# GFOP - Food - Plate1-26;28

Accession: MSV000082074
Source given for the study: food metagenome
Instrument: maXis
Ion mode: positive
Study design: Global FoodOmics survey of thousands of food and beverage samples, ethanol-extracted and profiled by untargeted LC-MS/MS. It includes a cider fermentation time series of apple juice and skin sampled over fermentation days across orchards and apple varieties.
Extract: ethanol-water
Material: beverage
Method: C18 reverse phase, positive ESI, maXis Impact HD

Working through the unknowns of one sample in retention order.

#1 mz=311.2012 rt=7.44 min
311.200 -> 100 "C21H27O2+ (precursor)"
296.176 -> 18 "C20H24O2+•"
283.167 -> 18
282.159 -> 7
269.153 -> 14 "C18H21O2+ loss of C3H6"
257.150 -> 8
245.154 -> 8 "C16H21O2+ loss of C5H6"
241.121 -> 17 "C16H17O2+ loss of C5H10"
240.116 -> 8 "C16H16O2+•"
232.144 -> 7
231.139 -> 25 "C15H19O2+ loss of C6H8"
225.092 -> 10 "C15H13O2+ loss of C6H14"
223.114 -> 7
222.105 -> 9 "C16H14O+•"
217.125 -> 14
214.097 -> 7
213.090 -> 42 "C14H13O2+ loss of C7H14"
212.119 -> 7
212.081 -> 6
205.120 -> 11
199.076 -> 26 "C13H11O2+"
195.118 -> 19
194.118 -> 7
193.124 -> 68 "C12H17O2+"
175.075 -> 6 "C11H11O2+"
173.096 -> 26 "C12H13O+"
171.118 -> 7 "C13H15+"
165.091 -> 27 "C10H13O2+"
149.061 -> 25 "C9H9O2+"
149.018 -> 7
145.101 -> 11 "C11H13+"
131.086 -> 12 "C10H11+"
131.002 -> 10
123.044 -> 10 "C7H7O2+"
105.032 -> 7
91.054 -> 11 "C7H7+"
Assignment: Best ion formula, uncertain: C21H27O2+.

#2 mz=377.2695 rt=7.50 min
339.197 -> 4
233.153 -> 10 "C15H21O2+"
194.126 -> 14
193.123 -> 100 "C12H17O2+"
123.043 -> 4
Assignment: Ion C23H37O4+, likely [M+H]+ of C23H36O4; structure open.

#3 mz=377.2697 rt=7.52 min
271.168 -> 5
233.154 -> 13 "C15H21O2+"
194.126 -> 11
193.123 -> 100 "C12H17O2+"
Assignment: Ion C23H37O4+, likely [M+H]+ of C23H36O4; structure open.

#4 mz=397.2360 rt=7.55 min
397.237 -> 100 "C23H34NaO4+ (precursor)"
385.170 -> 3
351.194 -> 11 "C21H28NaO3+ loss of C2H6O"
312.210 -> 3 "C21H28O2+•"
217.086 -> 3 "C13H13O3+"
207.100 -> 2 "C10H16NaO3+"
193.119 -> 4 "C10H18NaO2+"
135.079 -> 13
133.068 -> 3
119.086 -> 4 "C9H11+"
95.085 -> 3 "C7H11+"
Assignment: Best ion formula, uncertain: C23H34NaO4+.
Candidates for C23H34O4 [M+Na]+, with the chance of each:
- 10-O-Ethylcannabitriol, CCCCCc1cc(O)c2c(c1)OC(C)(C)C1=C2C(OCC)C(C)(O)CC1 (0.42)
- none of these (0.58)

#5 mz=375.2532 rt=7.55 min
330.215 -> 8
329.212 -> 26 "C21H29O3+ loss of C2H6O"
312.208 -> 6
311.200 -> 31 "C21H27O2+ loss of C2H8O2"
301.216 -> 4 "C20H29O2+ loss of C3H6O2"
288.199 -> 3
287.200 -> 23 "C19H27O2+ loss of C4H8O2"
285.183 -> 12
273.178 -> 5
272.172 -> 20
271.170 -> 100 "C18H23O2+"
259.169 -> 12 "C17H23O2+"
245.155 -> 6 "C16H21O2+"
244.179 -> 4
243.176 -> 10 "C17H23O+"
231.138 -> 28 "C15H19O2+"
219.102 -> 3
218.127 -> 3
217.123 -> 29 "C14H17O2+"
215.107 -> 4
213.089 -> 4
205.124 -> 5
201.091 -> 8 "C13H13O2+"
199.071 -> 3
194.125 -> 5
193.123 -> 30 "C12H17O2+"
173.099 -> 7
149.094 -> 3
135.044 -> 5 "C8H7O2+"
125.098 -> 6
107.086 -> 14 "C8H11+"
Assignment: Tentatively 10-O-Ethylcannabitriol, CCCCCc1cc(O)c2c(c1)OC(C)(C)C1=C2C(OCC)C(C)(O)CC1 (C23H34O4, [M+H]+).
Candidates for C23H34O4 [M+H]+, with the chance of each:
- 10-O-Ethylcannabitriol, CCCCCc1cc(O)c2c(c1)OC(C)(C)C1=C2C(OCC)C(C)(O)CC1 (0.66)
- none of these (0.34)

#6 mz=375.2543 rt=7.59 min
330.217 -> 5
329.212 -> 24 "C21H29O3+ loss of C2H6O"
313.216 -> 7 "C21H29O2+ loss of C2H6O2"
312.204 -> 7
311.202 -> 30 "C21H27O2+ loss of C2H8O2"
288.205 -> 3
287.201 -> 20 "C19H27O2+ loss of C4H8O2"
285.185 -> 5 "C19H25O2+ loss of C4H10O2"
273.182 -> 5
272.173 -> 19
271.170 -> 100 "C18H23O2+"
269.154 -> 3
259.170 -> 7 "C17H23O2+"
245.154 -> 5 "C16H21O2+"
243.174 -> 9 "C17H23O+"
232.143 -> 4
231.138 -> 28 "C15H19O2+"
229.159 -> 3
221.118 -> 7 "C13H17O3+"
218.126 -> 4
217.123 -> 25 "C14H17O2+"
205.123 -> 3
201.092 -> 4 "C13H13O2+"
193.123 -> 18 "C12H17O2+"
173.096 -> 5 "C12H13O+"
161.060 -> 3
125.096 -> 5 "C8H13O+"
107.086 -> 11 "C8H11+"
Assignment: Tentatively 10-O-Ethylcannabitriol, CCCCCc1cc(O)c2c(c1)OC(C)(C)C1=C2C(OCC)C(C)(O)CC1 (C23H34O4, [M+H]+).
Candidates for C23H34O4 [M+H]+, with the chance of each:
- 10-O-Ethylcannabitriol, CCCCCc1cc(O)c2c(c1)OC(C)(C)C1=C2C(OCC)C(C)(O)CC1 (0.66)
- none of these (0.34)

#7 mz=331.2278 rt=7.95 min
314.222 -> 12
313.217 -> 63 "C21H29O2+ loss of H2O"
295.207 -> 5 "C21H27O+ loss of 2 H2O"
272.173 -> 7
271.170 -> 51 "C18H23O2+ loss of C3H8O"
257.154 -> 11 "C17H21O2+ loss of C4H10O"
245.154 -> 5 "C16H21O2+ loss of C5H10O"
243.138 -> 10 "C16H19O2+ loss of C5H12O"
233.154 -> 5 "C15H21O2+ loss of C6H10O"
231.139 -> 5 "C15H19O2+"
229.159 -> 3
225.128 -> 4
224.118 -> 3
217.123 -> 6 "C14H17O2+"
215.107 -> 3
207.138 -> 3
202.095 -> 15
201.092 -> 100 "C13H13O2+"
193.122 -> 21 "C12H17O2+"
183.081 -> 10
175.112 -> 9 "C12H15O+"
155.088 -> 3
149.060 -> 5 "C9H9O2+"
147.118 -> 4
133.101 -> 11 "C10H13+"
123.043 -> 4
105.070 -> 4 "C8H9+"
Assignment: Tentatively 11-Hydroxy-THC, CCCCCc1cc(O)c2c(c1)OC(C)(C)C1CCC(CO)=CC21 or a related isomer (C21H30O3, [M+H]+).
Candidates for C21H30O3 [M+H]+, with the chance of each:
- 11-Hydroxy-THC, CCCCCc1cc(O)c2c(c1)OC(C)(C)C1CCC(CO)=CC21 (0.37)
- 7-Hydroxycannabidiol, C=C(C)C1CCC(CO)=CC1c1c(O)cc(CCCCC)cc1O (0.18)
- 8-Hydroxy-delta-9-THC, CCCCCc1cc(O)c2c(c1)OC(C)(C)C1CC(O)C(C)=CC21 (0.11)
- 6beta-hydroxycannabidiol, C=C(C)C1CC(O)C(C)=CC1c1c(O)cc(CCCCC)cc1O (0.09)
- CCCCCc1cc(O)c2c(c1)OC(C)(C)C1CC=C(C)C(O)C21 (0.04)
- none of these (0.21)

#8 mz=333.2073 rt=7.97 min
315.195 -> 3
313.216 -> 7
276.169 -> 14
275.165 -> 77 "C17H23O3+ loss of C3H6O"
271.171 -> 5 "C18H23O2+ loss of C2H6O2"
263.165 -> 15 "C16H23O3+ loss of C4H6O"
257.155 -> 13 "C17H21O2+ loss of C3H8O2"
245.153 -> 5 "C16H21O2+ loss of C4H8O2"
233.154 -> 4 "C15H21O2+"
225.113 -> 8 "C12H17O4+"
208.105 -> 11
207.102 -> 100 "C12H15O3+"
201.091 -> 12 "C13H13O2+"
193.123 -> 4
153.092 -> 6 "C9H13O2+"
Assignment: Tentatively Cannabichromanon, CCCCCc1cc(O)c2c(c1)OC(C)(C)C(CCC(C)=O)C2=O (C20H28O4, [M+H]+). Class: Benzopyrans.
Candidates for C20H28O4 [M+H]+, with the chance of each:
- Cannabichromanon, CCCCCc1cc(O)c2c(c1)OC(C)(C)C(CCC(C)=O)C2=O (0.51)
- none of these (0.49)
